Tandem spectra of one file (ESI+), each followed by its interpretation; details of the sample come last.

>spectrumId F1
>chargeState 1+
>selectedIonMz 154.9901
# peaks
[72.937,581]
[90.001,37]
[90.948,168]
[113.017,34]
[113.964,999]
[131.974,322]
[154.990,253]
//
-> Likely inorganic or metal-containing ion. Elutes at 8.7 min.

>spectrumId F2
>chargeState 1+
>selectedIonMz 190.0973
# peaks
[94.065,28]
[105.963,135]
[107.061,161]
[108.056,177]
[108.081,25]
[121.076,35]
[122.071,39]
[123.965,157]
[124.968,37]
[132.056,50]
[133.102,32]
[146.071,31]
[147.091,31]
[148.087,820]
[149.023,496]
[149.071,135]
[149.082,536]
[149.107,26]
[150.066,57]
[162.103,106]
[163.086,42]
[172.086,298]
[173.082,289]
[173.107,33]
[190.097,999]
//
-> C10H12N3O+; most likely C10H11N3O as [M+H]+. No structure assigned. Elutes at 8.7 min.
Structure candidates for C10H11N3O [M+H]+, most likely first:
  0.21 2-(4-aminophenyl)-5-methyl-4H-pyrazol-3-one, CC1=NN(c2ccc(N)cc2)C(=O)C1
  0.79 not listed
Fragment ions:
  107.061 C6H7N2+ (loss of C4H5NO)
  108.056 C5H6N3+ (loss of C5H6O)
  121.076 C7H9N2+ (loss of C3H3NO)
  122.071 C6H8N3+ (loss of C4H4O)
  132.056 C7H6N3+ (loss of C3H6O)
  148.087 C8H10N3+ (loss of C2H2O)
  149.071 C8H9N2O+ (loss of C2H3N)
  150.066 C7H8N3O+ (loss of C3H4)
  162.103 C9H12N3+ (loss of CO)
  163.086 C9H11N2O+ (loss of HCN)
  172.086 C10H10N3+ (loss of H2O)
  190.097 precursor

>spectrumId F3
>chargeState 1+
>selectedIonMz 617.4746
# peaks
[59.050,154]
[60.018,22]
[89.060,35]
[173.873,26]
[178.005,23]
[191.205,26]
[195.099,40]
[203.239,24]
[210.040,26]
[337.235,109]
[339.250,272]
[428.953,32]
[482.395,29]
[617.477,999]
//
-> Best ion formula, uncertain: C36H66NaO6+. Elutes at 8.8 min.
Fragment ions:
  59.050 C3H7O+
  195.099 C9H16NaO3+
  337.235 C18H34NaO4+
  339.250 C18H36NaO4+
  617.477 precursor

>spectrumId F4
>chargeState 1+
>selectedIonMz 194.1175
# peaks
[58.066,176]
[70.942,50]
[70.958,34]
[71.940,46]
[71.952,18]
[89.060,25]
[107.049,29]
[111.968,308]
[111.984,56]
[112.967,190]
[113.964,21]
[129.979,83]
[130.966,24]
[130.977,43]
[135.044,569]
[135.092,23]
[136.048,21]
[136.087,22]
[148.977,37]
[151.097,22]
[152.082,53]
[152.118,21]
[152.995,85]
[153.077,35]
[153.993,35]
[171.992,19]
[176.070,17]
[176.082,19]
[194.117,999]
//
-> Tentatively (4-carboxyphenyl)methyl-trimethylazanium, C[N+](C)(C)Cc1ccc(C(=O)O)cc1 (C11H16NO2, [M]+). Elutes at 8.8 min.
Structure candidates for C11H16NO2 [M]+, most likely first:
  0.50 (4-carboxyphenyl)methyl-trimethylazanium, C[N+](C)(C)Cc1ccc(C(=O)O)cc1
  0.50 not listed
Fragment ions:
  58.066 C3H8N+ (loss of C8H8O2)
  107.049 C7H7O+ (loss of C4H9NO)
  135.044 C8H7O2+ (loss of C3H9N)
  194.117 precursor

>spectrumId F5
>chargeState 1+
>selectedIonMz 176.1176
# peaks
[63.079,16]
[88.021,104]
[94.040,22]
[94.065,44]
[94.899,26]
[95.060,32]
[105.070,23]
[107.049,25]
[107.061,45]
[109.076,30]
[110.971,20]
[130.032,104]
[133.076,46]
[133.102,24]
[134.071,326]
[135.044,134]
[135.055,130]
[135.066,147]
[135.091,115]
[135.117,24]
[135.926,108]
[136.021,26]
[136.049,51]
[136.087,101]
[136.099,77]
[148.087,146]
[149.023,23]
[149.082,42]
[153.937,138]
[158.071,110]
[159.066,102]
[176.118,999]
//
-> Best ion formula, uncertain: C10H14N3+. Elutes at 8.7 min.

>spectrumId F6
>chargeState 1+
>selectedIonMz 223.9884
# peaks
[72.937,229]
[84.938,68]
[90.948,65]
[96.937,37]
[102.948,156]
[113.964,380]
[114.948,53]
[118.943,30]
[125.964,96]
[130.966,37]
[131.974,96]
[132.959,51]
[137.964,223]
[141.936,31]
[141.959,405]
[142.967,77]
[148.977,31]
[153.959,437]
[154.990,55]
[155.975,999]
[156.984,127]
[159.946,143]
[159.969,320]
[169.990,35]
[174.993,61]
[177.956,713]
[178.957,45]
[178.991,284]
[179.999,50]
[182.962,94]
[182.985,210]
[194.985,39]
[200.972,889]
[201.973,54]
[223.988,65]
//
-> Likely inorganic or metal-containing ion. Elutes at 8.8 min.

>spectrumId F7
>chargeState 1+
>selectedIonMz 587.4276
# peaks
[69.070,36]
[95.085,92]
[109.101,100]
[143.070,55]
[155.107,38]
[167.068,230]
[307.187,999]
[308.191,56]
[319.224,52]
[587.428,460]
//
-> Fragments with one fitting formula: 143.070 C7H11O3+, 109.101 C8H13+, 95.085 C7H11+. Tentative formulas, best first: C34H60NaO6+ (score 0.25, explains 92%). Elutes at 8.8 min.

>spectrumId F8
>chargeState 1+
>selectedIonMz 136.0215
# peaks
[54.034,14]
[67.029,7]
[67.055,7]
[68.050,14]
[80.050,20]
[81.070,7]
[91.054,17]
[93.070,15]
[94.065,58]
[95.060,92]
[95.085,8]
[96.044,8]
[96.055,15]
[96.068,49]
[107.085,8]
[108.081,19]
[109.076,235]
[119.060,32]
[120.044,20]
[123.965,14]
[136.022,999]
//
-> Best ion formula, uncertain: C7H6NS+. This spectrum alone may not be enough to confirm it. Elutes at 8.8 min.

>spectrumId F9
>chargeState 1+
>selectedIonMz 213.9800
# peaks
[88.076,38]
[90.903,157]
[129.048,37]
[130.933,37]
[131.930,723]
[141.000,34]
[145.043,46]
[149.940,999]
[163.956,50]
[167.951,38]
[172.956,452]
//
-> Likely inorganic or metal-containing ion. Elutes at 8.7 min.

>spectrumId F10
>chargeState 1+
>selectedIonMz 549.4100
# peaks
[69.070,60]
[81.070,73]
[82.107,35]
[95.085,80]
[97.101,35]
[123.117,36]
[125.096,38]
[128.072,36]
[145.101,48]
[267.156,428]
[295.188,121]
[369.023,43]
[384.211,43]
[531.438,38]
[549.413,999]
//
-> Fragments with one fitting formula: 145.101 C11H13+, 125.096 C8H13O+, 123.117 C9H15+, 97.101 C7H13+, 95.085 C7H11+, 81.070 C6H9+, 69.070 C5H9+. Elutes at 8.8 min.

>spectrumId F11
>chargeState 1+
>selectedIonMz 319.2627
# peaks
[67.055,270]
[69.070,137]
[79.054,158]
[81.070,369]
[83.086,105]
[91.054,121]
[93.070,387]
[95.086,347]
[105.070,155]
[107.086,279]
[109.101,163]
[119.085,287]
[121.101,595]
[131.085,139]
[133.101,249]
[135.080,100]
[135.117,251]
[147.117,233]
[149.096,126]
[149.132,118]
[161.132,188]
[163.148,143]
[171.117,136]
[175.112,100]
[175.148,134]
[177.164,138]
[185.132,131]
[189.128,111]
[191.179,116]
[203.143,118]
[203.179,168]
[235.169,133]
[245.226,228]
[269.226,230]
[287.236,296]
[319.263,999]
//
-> Tentatively the lipid FA 20:3;O methyl ester (C21H36O3, [M+H-H2O]+). Elutes at 8.8 min.
Fragment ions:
  67.055 C5H7+
  69.070 C5H9+
  79.054 C6H7+
  81.070 C6H9+
  83.086 C6H11+
  91.054 C7H7+
  93.070 C7H9+
  95.086 C7H11+
  105.070 C8H9+
  107.086 C8H11+
  109.101 C8H13+
  119.085 C9H11+
  121.101 C9H13+ (loss of C12H22O2)
  131.085 C10H11+ (loss of C11H24O2)
  133.101 C10H13+ (loss of C11H22O2)
  135.080 C9H11O+ (loss of C12H24O)
  135.117 C10H15+ (loss of C11H20O2)
  147.117 C11H15+ (loss of C10H20O2)
  149.096 C10H13O+ (loss of C11H22O)
  149.132 C11H17+ (loss of C10H18O2)
  161.132 C12H17+ (loss of C9H18O2)
  163.148 C12H19+ (loss of C9H16O2)
  171.117 C13H15+ (loss of C8H20O2)
  175.112 C12H15O+ (loss of C9H20O)
  175.148 C13H19+ (loss of C8H16O2)
  177.164 C13H21+ (loss of C8H14O2)
  189.128 C13H17O+ (loss of C8H18O)
  191.179 C14H23+ (loss of C7H12O2)
  203.143 C14H19O+ (loss of C7H16O)
  203.179 C15H23+ (loss of C6H12O2)
  235.169 C15H23O2+ (loss of C6H12)
  245.226 C18H29+ (loss of C3H6O2)
  269.226 C20H29+ (loss of CH6O2)
  287.236 C20H31O+ (loss of CH4O)
  319.263 precursor

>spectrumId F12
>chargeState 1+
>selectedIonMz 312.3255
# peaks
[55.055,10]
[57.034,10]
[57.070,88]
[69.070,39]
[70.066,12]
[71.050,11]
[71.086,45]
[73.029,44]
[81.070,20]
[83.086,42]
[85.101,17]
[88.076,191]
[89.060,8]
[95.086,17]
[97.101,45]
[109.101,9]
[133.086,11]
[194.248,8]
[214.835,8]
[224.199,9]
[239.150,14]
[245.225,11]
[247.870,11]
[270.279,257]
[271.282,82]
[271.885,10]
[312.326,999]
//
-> Best ion formula, uncertain: C20H42NO+. Elutes at 8.7 min.
Fragment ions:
  55.055 C4H7+
  57.070 C4H9+
  69.070 C5H9+
  70.066 C4H8N+
  71.050 C4H7O+
  71.086 C5H11+
  81.070 C6H9+
  83.086 C6H11+
  85.101 C6H13+
  88.076 C4H10NO+
  95.086 C7H11+
  97.101 C7H13+
  270.279 C17H36NO+ (loss of C3H6)
  312.326 precursor

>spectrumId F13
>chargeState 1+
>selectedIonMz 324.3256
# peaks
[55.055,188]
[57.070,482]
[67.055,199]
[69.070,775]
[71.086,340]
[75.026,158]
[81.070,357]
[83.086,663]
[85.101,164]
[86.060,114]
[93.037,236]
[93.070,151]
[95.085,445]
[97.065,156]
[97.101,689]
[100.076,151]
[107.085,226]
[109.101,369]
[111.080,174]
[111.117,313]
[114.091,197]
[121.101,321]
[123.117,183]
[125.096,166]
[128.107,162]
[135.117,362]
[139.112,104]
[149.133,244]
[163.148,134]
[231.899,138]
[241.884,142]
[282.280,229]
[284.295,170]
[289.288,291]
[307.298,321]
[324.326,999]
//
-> Probably FA 21:1 amide, C21H41NO, as [M+H]+. Elutes at 8.8 min.
Fragment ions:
  55.055 C4H7+
  57.070 C4H9+
  67.055 C5H7+
  69.070 C5H9+
  71.086 C5H11+
  81.070 C6H9+
  83.086 C6H11+
  85.101 C6H13+
  86.060 C4H8NO+
  93.070 C7H9+
  95.085 C7H11+
  97.065 C6H9O+
  97.101 C7H13+
  100.076 C5H10NO+
  107.085 C8H11+
  109.101 C8H13+
  111.080 C7H11O+
  111.117 C8H15+
  114.091 C6H12NO+
  121.101 C9H13+
  123.117 C9H15+
  125.096 C8H13O+ (loss of C13H29N)
  128.107 C7H14NO+ (loss of C14H28)
  135.117 C10H15+ (loss of C11H27NO)
  139.112 C9H15O+ (loss of C12H27N)
  149.133 C11H17+ (loss of C10H25NO)
  163.148 C12H19+ (loss of C9H23NO)
  282.280 C18H36NO+ (loss of C3H6)
  284.295 C18H38NO+ (loss of C3H4)
  307.298 C21H39O+ (loss of NH3)
  324.326 precursor

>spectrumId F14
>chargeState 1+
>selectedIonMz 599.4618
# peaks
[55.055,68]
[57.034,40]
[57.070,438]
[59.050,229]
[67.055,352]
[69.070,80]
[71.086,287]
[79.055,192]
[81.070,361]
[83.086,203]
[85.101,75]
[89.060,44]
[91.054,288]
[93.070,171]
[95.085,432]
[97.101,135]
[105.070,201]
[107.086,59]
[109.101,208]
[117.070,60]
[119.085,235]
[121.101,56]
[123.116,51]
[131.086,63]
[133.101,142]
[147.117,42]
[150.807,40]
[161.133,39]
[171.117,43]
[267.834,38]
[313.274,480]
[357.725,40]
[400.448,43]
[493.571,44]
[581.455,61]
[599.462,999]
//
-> Fragments with one fitting formula: 171.117 C13H15+, 161.133 C12H17+, 147.117 C11H15+, 133.101 C10H13+, 131.086 C10H11+, 123.116 C9H15+, 121.101 C9H13+, 119.085 C9H11+, 117.070 C9H9+, 109.101 C8H13+, 107.086 C8H11+, 105.070 C8H9+, 97.101 C7H13+, 95.085 C7H11+, 93.070 C7H9+, 91.054 C7H7+, 89.060 C4H9O2+, 85.101 C6H13+, 83.086 C6H11+, 81.070 C6H9+, 79.055 C6H7+, 71.086 C5H11+, 69.070 C5H9+, 67.055 C5H7+, 59.050 C3H7O+, 57.070 C4H9+, 57.034 C3H5O+, 55.055 C4H7+. Elutes at 8.8 min.

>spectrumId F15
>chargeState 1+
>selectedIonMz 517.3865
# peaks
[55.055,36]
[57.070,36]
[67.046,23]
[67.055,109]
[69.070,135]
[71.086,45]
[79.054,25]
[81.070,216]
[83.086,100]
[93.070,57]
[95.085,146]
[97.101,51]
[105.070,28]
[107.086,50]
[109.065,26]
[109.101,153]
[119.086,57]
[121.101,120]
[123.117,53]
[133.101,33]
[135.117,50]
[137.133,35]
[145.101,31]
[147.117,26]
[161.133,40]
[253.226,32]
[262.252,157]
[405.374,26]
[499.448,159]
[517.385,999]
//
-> Fragments with one fitting formula: 161.133 C12H17+, 147.117 C11H15+, 145.101 C11H13+, 137.133 C10H17+, 135.117 C10H15+, 133.101 C10H13+, 123.117 C9H15+, 121.101 C9H13+, 119.086 C9H11+, 109.101 C8H13+, 107.086 C8H11+, 105.070 C8H9+, 97.101 C7H13+, 95.085 C7H11+, 93.070 C7H9+, 83.086 C6H11+, 81.070 C6H9+, 79.054 C6H7+, 71.086 C5H11+, 69.070 C5H9+, 67.055 C5H7+, 57.070 C4H9+, 55.055 C4H7+. Elutes at 8.8 min.

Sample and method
Sample origin: Mus musculus
Acquired on: Q Exactive
Extract: methanol-water (4:1)
Material: serum
Strain: C57BL/6N
Treatment: control (no sleep deprivation)
Health: healthy
Method: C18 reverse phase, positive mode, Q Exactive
Dataset: ONR Primary - plasma
